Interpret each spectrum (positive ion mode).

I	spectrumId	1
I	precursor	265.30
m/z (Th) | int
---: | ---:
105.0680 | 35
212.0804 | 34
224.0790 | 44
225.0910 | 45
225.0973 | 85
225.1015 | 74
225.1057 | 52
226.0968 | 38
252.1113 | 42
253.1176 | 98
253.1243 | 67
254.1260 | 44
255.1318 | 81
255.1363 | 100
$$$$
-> No formula scored well. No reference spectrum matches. It comes off at 1035 s.

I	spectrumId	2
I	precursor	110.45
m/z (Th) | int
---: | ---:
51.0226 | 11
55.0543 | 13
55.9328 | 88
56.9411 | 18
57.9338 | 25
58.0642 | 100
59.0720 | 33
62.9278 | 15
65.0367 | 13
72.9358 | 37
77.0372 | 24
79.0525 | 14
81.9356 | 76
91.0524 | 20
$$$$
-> No formula scored well. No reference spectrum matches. It comes off at 1035 s.

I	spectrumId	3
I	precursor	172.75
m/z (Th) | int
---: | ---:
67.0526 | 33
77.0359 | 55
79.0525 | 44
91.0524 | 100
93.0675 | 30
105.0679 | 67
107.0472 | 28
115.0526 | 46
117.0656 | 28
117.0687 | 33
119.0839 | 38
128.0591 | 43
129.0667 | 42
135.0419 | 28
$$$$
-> No formula scored well. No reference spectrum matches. It comes off at 1035 s.

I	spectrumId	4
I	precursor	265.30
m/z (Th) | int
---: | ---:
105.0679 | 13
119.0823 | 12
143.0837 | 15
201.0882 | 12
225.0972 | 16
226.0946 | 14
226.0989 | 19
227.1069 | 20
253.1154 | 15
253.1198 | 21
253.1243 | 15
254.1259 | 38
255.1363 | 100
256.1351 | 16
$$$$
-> No formula scored well. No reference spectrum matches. It comes off at 1035 s.

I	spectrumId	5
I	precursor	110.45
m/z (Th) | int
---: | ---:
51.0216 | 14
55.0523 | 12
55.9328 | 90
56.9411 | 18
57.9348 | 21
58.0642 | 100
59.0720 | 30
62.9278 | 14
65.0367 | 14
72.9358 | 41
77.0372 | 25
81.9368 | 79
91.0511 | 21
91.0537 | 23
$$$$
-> No formula scored well. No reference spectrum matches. It comes off at 1036 s.

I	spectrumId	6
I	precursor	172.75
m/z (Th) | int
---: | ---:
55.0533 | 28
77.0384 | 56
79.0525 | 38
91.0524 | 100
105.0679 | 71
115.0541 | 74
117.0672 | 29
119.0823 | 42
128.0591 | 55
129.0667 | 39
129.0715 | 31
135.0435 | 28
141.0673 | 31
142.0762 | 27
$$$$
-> No formula scored well. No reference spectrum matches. It comes off at 1036 s.

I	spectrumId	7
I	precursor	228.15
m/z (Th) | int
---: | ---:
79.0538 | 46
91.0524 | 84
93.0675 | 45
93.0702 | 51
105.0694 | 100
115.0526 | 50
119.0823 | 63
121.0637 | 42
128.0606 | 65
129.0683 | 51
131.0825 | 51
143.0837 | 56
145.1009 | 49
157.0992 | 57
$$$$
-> Small ions: 93.0702 C7H9+. No formula scored well. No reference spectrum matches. It comes off at 1036 s.

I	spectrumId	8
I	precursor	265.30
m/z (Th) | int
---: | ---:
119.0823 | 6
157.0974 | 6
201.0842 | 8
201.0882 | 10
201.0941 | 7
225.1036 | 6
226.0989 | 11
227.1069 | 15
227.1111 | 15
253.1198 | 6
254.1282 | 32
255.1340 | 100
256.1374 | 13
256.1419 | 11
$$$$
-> No formula scored well. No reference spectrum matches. It comes off at 1036 s.

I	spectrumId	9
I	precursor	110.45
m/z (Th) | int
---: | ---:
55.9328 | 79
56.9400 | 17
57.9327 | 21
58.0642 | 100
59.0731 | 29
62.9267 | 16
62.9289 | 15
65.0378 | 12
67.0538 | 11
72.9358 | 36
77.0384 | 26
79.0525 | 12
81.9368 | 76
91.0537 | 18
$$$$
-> No formula scored well. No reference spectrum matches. It comes off at 1036 s.

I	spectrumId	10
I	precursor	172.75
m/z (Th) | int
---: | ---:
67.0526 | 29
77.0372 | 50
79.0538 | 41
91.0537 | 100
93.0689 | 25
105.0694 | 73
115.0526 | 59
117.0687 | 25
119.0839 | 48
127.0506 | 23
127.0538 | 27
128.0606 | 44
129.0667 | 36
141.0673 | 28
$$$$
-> No formula scored well. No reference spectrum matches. It comes off at 1037 s.

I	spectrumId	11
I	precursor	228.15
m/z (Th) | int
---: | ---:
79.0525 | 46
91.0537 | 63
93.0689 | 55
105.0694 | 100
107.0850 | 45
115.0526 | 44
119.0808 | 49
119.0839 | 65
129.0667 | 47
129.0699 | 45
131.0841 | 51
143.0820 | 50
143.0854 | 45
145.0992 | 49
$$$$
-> Small ions: 129.0699 C10H9+. No formula scored well. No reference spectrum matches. It comes off at 1037 s.

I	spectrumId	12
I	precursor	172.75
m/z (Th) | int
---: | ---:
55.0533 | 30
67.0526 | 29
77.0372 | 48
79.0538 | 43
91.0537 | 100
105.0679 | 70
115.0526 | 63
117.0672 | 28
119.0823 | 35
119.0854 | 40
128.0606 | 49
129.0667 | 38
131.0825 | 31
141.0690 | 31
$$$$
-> No formula scored well. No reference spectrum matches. It comes off at 1037 s.

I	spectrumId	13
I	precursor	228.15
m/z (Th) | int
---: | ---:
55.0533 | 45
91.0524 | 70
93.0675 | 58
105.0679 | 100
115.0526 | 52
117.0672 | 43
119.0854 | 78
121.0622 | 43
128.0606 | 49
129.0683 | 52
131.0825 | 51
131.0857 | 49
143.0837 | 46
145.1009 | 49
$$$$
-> Small ions: 119.0854 C9H11+. No formula scored well. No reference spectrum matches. It comes off at 1037 s.

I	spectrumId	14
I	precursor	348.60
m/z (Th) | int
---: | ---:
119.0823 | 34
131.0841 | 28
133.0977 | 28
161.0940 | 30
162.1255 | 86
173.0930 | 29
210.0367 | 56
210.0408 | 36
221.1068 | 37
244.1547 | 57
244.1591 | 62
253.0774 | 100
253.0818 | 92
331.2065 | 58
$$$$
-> No formula scored well. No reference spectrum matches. It comes off at 1037 s.

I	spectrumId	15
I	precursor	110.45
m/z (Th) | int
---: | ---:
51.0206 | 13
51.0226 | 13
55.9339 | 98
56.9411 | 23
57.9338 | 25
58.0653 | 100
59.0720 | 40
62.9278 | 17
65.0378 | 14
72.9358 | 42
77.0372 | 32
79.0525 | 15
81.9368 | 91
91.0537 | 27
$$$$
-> No formula scored well. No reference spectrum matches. It comes off at 1038 s.

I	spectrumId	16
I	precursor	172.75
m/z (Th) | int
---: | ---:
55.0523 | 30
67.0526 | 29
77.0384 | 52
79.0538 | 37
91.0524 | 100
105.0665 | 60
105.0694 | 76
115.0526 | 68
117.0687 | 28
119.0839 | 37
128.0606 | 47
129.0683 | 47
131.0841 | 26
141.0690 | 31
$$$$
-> No formula scored well. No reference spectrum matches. It comes off at 1038 s.

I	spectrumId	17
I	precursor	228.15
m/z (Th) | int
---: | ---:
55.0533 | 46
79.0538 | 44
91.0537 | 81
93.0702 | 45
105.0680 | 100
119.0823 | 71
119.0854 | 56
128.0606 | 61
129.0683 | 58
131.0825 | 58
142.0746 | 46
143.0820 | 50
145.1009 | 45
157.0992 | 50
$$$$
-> Small ions: 119.0854 C9H11+, 93.0702 C7H9+. No formula scored well. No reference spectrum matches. It comes off at 1038 s.

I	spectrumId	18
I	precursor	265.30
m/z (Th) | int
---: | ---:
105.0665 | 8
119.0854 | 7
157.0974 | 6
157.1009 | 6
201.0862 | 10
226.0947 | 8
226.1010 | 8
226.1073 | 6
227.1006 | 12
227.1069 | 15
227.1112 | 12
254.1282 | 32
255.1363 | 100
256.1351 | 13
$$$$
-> No formula scored well. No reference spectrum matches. It comes off at 1038 s.

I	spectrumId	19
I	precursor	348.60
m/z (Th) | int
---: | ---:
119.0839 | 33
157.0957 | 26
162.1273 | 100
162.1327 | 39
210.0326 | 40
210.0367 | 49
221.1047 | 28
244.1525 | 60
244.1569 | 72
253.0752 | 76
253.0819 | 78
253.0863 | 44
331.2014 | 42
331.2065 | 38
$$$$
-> No formula scored well. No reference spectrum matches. It comes off at 1038 s.

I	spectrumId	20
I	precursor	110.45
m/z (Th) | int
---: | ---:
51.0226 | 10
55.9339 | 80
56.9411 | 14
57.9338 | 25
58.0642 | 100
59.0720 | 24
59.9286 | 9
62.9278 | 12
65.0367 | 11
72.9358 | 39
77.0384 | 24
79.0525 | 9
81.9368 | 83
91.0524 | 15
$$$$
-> No formula scored well. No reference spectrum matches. It comes off at 1039 s.

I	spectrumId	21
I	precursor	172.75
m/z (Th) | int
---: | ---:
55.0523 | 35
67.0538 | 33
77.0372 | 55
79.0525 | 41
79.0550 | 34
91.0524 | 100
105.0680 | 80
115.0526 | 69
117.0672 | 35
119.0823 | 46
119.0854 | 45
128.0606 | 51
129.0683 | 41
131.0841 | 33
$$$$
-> No formula scored well. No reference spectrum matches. It comes off at 1039 s.

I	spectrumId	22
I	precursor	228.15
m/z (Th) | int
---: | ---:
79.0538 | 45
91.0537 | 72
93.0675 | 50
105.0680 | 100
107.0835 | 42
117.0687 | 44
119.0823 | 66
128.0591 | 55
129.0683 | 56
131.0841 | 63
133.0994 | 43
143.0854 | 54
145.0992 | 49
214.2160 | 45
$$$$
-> No formula scored well. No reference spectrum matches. It comes off at 1039 s.

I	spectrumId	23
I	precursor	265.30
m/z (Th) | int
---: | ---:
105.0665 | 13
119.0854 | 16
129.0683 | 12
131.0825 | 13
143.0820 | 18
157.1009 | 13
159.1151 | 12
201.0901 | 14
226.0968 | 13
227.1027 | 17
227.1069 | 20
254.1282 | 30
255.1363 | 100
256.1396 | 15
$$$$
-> No formula scored well. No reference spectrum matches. It comes off at 1039 s.

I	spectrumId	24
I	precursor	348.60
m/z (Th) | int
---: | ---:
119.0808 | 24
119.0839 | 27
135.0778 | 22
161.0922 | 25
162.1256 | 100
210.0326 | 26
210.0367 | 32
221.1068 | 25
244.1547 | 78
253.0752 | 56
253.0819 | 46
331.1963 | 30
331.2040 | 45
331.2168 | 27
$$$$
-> No formula scored well. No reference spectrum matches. It comes off at 1039 s.

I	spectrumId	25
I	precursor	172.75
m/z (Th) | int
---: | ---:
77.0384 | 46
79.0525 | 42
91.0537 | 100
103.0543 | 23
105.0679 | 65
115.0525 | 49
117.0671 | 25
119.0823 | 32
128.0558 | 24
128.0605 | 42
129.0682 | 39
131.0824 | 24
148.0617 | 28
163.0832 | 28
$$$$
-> No formula scored well. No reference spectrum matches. It comes off at 1039 s.

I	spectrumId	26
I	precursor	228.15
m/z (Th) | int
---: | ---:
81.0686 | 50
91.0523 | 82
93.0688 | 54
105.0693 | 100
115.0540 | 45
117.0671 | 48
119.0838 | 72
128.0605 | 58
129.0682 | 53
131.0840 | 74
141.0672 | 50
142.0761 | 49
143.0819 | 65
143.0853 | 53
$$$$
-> Small ions: 115.0540 C9H7+. No formula scored well. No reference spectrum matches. It comes off at 1039 s.

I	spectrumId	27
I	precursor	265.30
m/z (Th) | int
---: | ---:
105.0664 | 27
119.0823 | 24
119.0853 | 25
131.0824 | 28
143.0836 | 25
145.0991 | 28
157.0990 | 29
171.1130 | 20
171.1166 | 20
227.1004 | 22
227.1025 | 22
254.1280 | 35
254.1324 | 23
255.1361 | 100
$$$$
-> No formula scored well. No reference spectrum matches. It comes off at 1039 s.

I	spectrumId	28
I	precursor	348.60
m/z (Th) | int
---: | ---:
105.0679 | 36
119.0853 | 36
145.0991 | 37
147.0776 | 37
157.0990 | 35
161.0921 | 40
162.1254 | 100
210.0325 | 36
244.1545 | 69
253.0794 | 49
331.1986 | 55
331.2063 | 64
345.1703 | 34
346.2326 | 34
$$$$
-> Small ions: 119.0853 C9H11+. No formula scored well. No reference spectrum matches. It comes off at 1040 s.

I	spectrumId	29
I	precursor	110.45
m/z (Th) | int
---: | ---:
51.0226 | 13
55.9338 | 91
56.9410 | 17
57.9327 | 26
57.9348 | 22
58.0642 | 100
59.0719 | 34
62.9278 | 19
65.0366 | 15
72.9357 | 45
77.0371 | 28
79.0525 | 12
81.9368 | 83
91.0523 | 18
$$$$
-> No formula scored well. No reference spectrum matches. It comes off at 1040 s.

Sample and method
Species named by the depositors: Water
This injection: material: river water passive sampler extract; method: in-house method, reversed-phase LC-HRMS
